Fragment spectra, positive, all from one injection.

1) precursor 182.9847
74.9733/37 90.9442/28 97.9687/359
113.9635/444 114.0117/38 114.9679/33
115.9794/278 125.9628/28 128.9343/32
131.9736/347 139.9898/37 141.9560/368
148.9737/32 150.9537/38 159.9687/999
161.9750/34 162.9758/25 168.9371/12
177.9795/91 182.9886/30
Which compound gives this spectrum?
Reads as inorganic or metal-containing ion. Estimated probability 0.80. It comes off at 129 s.

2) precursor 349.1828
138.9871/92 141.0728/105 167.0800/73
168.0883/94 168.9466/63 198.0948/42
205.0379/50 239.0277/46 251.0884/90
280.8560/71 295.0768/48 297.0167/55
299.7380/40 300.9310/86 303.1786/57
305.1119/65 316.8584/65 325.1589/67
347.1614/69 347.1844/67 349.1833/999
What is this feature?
Ion formula probably C14H30NaO8+. This ion alone may not settle the call. It comes off at 130 s.

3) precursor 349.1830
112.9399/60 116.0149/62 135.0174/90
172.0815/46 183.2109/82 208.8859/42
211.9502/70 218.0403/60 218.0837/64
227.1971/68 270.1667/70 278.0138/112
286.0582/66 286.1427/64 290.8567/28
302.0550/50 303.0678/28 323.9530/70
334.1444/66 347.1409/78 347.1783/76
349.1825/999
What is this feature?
Ion formula probably C14H30NaO8+. This ion alone may not settle the call. It comes off at 132 s.

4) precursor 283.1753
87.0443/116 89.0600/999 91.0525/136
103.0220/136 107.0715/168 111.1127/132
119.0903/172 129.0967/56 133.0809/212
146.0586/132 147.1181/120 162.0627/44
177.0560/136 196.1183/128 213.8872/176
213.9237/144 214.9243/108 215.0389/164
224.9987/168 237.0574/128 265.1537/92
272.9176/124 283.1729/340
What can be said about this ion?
[M+H]+ of C12H26O7; a weak lead is Hexaethylene glycol, OCCOCCOCCOCCOCCOCCO or something close to it. It comes off at 132 s.

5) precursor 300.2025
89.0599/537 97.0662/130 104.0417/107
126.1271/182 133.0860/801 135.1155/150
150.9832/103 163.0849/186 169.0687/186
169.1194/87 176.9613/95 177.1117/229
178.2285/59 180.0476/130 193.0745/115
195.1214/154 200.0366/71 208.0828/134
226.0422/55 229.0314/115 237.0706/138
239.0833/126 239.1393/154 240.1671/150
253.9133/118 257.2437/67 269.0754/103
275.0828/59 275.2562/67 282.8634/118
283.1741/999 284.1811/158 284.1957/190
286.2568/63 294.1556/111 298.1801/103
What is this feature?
Ion formula probably C12H30NO7+. A better scan would help confirm this. It comes off at 133 s.

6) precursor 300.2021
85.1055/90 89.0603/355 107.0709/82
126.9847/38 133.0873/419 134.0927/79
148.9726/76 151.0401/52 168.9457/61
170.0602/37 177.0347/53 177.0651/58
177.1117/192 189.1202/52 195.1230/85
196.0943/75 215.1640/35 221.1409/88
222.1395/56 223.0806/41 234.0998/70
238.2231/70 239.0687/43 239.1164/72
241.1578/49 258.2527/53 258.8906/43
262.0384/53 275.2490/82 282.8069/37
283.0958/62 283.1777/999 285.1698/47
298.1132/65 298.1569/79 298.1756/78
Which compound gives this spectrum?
Ion formula probably C12H30NO7+. A better scan would help confirm this. It comes off at 134 s.

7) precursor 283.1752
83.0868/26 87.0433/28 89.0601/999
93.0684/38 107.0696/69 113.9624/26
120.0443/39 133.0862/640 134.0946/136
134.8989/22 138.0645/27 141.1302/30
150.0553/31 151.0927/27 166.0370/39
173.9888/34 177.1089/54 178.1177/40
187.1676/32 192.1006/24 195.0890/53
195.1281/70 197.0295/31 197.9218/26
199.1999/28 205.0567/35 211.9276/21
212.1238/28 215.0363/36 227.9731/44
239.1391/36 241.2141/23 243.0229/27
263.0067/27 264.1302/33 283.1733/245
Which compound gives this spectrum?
Tentatively Hexaethylene glycol, OCCOCCOCCOCCOCCOCCO (C12H26O7, [M+H]+). Estimated probability 0.58. It comes off at 135 s.
Peak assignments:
283.1733 C12H27O7+ precursor
133.0862 C6H13O3+
107.0696 C4H11O3+
89.0601 C4H9O2+
Chance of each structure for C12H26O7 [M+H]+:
Hexaethylene glycol, OCCOCCOCCOCCOCCOCCO: 0.58
other: 0.42

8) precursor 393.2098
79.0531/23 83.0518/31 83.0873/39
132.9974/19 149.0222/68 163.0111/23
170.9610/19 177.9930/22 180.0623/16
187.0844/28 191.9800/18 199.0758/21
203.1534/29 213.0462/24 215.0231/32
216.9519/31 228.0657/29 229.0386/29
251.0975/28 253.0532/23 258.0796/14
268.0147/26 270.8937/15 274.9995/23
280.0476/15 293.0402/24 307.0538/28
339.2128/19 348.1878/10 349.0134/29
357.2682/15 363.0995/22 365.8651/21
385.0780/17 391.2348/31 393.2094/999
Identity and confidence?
Ion formula probably C16H34NaO9+. This ion alone may not settle the call. It comes off at 137 s.

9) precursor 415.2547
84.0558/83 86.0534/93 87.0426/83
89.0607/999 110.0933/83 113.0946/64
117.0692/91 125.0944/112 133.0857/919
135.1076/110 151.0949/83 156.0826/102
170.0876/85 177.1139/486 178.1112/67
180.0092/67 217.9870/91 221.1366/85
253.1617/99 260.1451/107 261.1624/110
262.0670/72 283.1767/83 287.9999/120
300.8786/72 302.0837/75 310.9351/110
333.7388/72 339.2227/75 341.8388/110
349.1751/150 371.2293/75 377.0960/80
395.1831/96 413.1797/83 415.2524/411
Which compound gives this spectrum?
Tentatively Nonaethylene glycol, OCCOCCOCCOCCOCCOCCOCCOCCOCCO (C18H38O10, [M+H]+). Estimated probability 0.67. It comes off at 138 s.
Peak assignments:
415.2524 C18H39O10+ precursor
371.2293 C16H35O9+ (C2H4O lost)
133.0857 C6H13O3+
117.0692 C9H9+
89.0607 C4H9O2+
Chance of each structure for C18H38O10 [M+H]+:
Nonaethylene glycol, OCCOCCOCCOCCOCCOCCOCCOCCOCCO: 0.67
OCCOCCOCCOCC(COCCO)COCCOCCOCCO: 0.04
other: 0.29

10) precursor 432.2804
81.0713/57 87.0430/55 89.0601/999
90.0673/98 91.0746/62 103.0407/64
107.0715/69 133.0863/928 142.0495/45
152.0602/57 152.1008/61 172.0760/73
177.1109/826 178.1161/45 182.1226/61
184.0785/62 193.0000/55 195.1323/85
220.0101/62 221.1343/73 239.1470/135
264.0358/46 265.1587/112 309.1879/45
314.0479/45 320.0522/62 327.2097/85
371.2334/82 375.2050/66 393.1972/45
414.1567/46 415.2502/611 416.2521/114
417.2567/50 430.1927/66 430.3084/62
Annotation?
Tentatively Nonaethylene glycol, OCCOCCOCCOCCOCCOCCOCCOCCOCCO (C18H38O10, [M+NH4]+). This ion alone may not settle the call. Estimated probability 0.57. It comes off at 139 s.
Peak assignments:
172.0760 C11H10NO+
133.0863 C6H13O3+
91.0746 C4H11O2+
89.0601 C4H9O2+

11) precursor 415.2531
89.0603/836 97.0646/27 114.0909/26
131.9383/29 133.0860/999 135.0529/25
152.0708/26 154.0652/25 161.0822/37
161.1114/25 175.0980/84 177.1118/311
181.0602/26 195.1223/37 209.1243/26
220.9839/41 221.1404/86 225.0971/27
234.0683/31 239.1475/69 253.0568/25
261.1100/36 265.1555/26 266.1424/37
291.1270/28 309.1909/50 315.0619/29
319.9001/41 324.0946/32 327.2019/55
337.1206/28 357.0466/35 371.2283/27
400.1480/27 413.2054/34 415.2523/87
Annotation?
[M+H]+ of C18H38O10, probably Nonaethylene glycol, OCCOCCOCCOCCOCCOCCOCCOCCOCCO. Likely class: Organooxygen compounds. Estimated probability 0.82. It comes off at 139 s.
Peak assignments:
415.2523 C18H39O10+ precursor
327.2019 C14H31O8+ (C4H8O2 lost)
309.1909 C14H29O7+
177.1118 C8H17O4+
133.0860 C6H13O3+
89.0603 C4H9O2+
Chance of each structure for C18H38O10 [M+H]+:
Nonaethylene glycol, OCCOCCOCCOCCOCCOCCOCCOCCOCCO: 0.82
other: 0.18

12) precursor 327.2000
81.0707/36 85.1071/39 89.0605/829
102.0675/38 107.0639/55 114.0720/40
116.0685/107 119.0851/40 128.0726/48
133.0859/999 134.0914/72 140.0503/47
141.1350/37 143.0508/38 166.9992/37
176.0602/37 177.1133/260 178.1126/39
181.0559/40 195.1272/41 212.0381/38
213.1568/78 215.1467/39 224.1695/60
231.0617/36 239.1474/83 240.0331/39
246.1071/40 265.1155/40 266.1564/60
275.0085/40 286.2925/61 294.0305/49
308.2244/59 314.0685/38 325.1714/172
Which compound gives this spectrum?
Likely heptaethylene glycol, OCCOCCOCCOCCOCCOCCOCCO or a close isomer (C14H30O8, [M+H]+). Estimated probability 0.85. It comes off at 140 s.
Peak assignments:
133.0859 C6H13O3+
119.0851 C9H11+
89.0605 C4H9O2+
Chance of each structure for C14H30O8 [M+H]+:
heptaethylene glycol, OCCOCCOCCOCCOCCOCCOCCO: 0.43
other: 0.57

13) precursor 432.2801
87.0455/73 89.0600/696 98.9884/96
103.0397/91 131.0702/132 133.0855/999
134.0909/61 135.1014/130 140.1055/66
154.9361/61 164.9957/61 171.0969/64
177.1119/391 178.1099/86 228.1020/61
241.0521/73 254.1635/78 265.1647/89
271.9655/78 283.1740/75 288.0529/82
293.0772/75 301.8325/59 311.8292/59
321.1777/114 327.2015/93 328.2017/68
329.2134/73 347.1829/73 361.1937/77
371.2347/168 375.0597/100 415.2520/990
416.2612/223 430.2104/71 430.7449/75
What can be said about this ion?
[M+NH4]+ of C18H38O10, probably Nonaethylene glycol, OCCOCCOCCOCCOCCOCCOCCOCCOCCO. Estimated probability 0.80. It comes off at 140 s.
Peak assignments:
327.2015 C14H31O8+
177.1119 C8H17O4+
135.1014 C6H15O3+
133.0855 C6H13O3+
131.0702 C6H11O3+
103.0397 C4H7O3+
89.0600 C4H9O2+
Chance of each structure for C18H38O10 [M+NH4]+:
Nonaethylene glycol, OCCOCCOCCOCCOCCOCCOCCOCCOCCO: 0.80
other: 0.20

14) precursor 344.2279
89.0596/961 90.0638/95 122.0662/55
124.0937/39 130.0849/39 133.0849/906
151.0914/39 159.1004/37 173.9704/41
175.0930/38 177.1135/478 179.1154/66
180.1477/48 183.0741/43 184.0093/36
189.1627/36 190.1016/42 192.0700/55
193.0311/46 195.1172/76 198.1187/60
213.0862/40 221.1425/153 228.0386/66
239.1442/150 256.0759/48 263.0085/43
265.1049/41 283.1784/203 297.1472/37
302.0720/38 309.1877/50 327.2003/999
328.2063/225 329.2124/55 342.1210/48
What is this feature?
Ion formula probably C14H34NO8+. A better scan would help confirm this. It comes off at 141 s.

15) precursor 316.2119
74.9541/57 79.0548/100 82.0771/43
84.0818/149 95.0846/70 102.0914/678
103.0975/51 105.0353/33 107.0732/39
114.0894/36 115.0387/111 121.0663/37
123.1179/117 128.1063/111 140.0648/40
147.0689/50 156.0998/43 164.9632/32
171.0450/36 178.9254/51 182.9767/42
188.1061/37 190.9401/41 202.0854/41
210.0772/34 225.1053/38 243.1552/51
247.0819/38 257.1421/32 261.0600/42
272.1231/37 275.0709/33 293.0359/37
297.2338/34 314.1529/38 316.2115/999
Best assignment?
C16H30NO5+; most likely C16H29NO5 as [M+H]+. No structure assigned. Estimated probability 0.80. It comes off at 141 s.
Peak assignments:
316.2115 C16H30NO5+ precursor
128.1063 C7H14NO+
115.0387 C5H7O3+
102.0914 C5H12NO+
95.0846 C7H11+
84.0818 C5H10N+
79.0548 C6H7+
Chance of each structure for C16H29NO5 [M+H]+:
O=C(CCCCCCCO)C(CO)C(=O)N1CCCC1CO (in silico): 0.05
COC(=O)CCC(=O)OCCN1C(C)(C)CC(O)CC1(C)C: 0.05
other: 0.90

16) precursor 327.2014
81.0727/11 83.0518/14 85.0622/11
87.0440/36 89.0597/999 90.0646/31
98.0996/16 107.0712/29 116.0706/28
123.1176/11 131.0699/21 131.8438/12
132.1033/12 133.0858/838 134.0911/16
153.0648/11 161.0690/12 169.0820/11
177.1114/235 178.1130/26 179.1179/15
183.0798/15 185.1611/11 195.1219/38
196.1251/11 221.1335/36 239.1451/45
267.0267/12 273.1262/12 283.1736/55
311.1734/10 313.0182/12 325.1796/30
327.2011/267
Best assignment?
Tentatively heptaethylene glycol, OCCOCCOCCOCCOCCOCCOCCO (C14H30O8, [M+H]+). A better scan would help confirm this. Estimated probability 0.57. It comes off at 142 s.
Peak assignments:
327.2011 C14H31O8+ precursor
177.1114 C8H17O4+
133.0858 C6H13O3+
89.0597 C4H9O2+
Chance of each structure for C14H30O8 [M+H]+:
heptaethylene glycol, OCCOCCOCCOCCOCCOCCOCCO: 0.57
other: 0.43

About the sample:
Organism or sample type: Homo sapiens
Instrument: maXis
Material: feces (swab extract)
Extract: 90% ethanol
Method: RP C18 LC-MS/MS positive, maXis qTOF
Data set: AMG 500 antibiotics 09222016
Tags: Fecal, American Gut, antibiotic
